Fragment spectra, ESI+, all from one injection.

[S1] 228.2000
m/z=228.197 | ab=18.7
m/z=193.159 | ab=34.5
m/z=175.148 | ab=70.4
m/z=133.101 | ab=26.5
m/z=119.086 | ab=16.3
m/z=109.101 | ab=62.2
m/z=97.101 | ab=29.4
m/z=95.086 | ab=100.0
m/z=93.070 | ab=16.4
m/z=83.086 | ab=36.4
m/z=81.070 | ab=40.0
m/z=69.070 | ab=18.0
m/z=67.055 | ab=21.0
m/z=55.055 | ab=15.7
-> Unknown. Observed at 11.3 min.

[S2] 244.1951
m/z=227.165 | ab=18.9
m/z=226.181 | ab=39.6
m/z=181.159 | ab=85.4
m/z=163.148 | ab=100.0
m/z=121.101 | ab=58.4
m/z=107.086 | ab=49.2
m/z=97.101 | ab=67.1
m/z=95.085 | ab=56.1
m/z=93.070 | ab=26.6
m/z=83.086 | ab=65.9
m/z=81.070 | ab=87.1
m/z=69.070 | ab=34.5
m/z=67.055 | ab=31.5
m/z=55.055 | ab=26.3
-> No annotation. Observed at 11.3 min.

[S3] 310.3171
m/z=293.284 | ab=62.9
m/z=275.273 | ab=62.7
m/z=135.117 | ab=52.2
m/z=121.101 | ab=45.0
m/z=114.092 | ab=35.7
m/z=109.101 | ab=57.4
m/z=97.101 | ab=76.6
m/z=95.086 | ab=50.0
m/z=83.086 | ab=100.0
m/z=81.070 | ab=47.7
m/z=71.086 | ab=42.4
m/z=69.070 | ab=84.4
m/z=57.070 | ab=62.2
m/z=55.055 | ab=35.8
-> Unassigned. Observed at 11.4 min.

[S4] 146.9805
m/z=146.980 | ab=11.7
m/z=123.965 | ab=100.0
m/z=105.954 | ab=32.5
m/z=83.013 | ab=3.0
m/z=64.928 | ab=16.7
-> Likely inorganic or metal-containing ion. Observed at 13.7 min.

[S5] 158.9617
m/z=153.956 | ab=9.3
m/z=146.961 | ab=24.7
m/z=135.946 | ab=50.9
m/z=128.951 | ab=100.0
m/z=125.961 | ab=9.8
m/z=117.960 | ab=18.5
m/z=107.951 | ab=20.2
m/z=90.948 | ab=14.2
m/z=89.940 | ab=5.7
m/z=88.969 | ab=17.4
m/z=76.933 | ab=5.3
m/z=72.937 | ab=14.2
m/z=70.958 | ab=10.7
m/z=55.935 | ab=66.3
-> Likely inorganic or metal-containing ion. Observed at 15.0 min.

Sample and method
Source given for the study: AH 48
Instrument: Q Exactive
Data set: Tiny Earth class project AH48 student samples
Keywords: Tiny Earth, AH 48, student experiment
